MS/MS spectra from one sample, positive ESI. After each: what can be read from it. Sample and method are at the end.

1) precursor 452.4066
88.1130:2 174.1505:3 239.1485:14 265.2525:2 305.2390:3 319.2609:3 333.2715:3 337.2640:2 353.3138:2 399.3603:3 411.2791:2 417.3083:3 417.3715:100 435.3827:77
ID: Ion C28H54NO3+, likely [M+NH4]+ of C28H50O3; structure open. Retention time: 236 s.
Peak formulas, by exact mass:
m/z 435.3827 C28H51O3+ (NH3 lost)
m/z 417.3715 C28H49O2+ (H2O + NH3 lost)
Candidates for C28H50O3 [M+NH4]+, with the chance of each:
0.40 15-(5-nonylfuran-2-yl)pentadecanoic acid, CCCCCCCCCc1ccc(CCCCCCCCCCCCCCC(=O)O)o1
0.60 none of these

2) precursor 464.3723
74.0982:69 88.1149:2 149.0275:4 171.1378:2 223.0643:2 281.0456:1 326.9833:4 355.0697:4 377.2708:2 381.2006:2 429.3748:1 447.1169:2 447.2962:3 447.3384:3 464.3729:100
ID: Best ion formula, uncertain: C28H50NO4+. This scan alone may not settle the call. Retention time: 239 s.

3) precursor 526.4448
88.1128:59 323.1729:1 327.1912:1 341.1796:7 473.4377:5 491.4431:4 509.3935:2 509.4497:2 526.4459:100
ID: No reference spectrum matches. Ranked ion formulas (unconfirmed): C31H60NO5+ (score 0.24, explains 39%). By mass alone: 88.1128 C5H14N+. Retention time: 239 s.

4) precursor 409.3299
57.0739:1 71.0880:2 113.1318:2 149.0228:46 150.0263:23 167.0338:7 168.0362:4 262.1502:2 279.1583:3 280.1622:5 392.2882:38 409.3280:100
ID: Ion formula C23H46NaO4+; adduct and structure open. Another ion of the same compound would help confirm this. Retention time: 240 s.

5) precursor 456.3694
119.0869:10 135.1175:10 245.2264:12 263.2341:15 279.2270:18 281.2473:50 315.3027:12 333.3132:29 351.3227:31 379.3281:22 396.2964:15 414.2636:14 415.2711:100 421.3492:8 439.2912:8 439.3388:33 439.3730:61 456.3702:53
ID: Best ion formula, uncertain: C26H50NO5+. This scan alone may not settle the call. Retention time: 242 s.

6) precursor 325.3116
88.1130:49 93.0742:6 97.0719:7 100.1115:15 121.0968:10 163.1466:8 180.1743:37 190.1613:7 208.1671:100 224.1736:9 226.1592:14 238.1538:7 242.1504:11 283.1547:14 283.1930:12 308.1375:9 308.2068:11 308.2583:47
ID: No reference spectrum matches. Formula: undetermined. By mass alone: 121.0968 C4H13N2O2+, 100.1115 C6H14N+, 88.1130 C5H14N+. Retention time: 243 s.

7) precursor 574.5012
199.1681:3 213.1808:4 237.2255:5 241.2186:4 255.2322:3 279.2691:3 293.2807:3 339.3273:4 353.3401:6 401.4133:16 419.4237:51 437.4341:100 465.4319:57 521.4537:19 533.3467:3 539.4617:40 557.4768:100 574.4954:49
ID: Ion C33H68NO6+, likely [M+NH4]+ of C33H64O6; structure open. Likely class: Fatty Acyls. Retention time: 244 s.
Peak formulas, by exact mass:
m/z 557.4768 C33H65O6+ (NH3 lost)
m/z 521.4537 C33H61O4+ (2 H2O + NH3 lost)
m/z 465.4319 C30H57O3+ (C3H11NO3 lost)
m/z 437.4341 C29H57O2+ (C4H11NO4 lost)
m/z 353.3401 C23H45O2+
m/z 339.3273 C22H43O2+

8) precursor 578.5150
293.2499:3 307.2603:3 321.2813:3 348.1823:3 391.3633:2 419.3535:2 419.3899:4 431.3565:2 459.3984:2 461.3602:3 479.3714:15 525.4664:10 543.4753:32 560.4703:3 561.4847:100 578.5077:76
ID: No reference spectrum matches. Ranked ion formulas (unconfirmed): C36H68NO4+ (score 0.86, explains 47%). Top candidate: [M+NH4]+ of C36H64O4. If C36H68NO4+: assigned ions: 561.4847 C36H65O4+, 543.4753 C36H63O3+, 525.4664 C36H61O2+. Retention time: 249 s.

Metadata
Source: Homo sapiens
Material: postmortem serum
Method: positive mode
Clinical group: Sudden Infant Death Syndrome
Data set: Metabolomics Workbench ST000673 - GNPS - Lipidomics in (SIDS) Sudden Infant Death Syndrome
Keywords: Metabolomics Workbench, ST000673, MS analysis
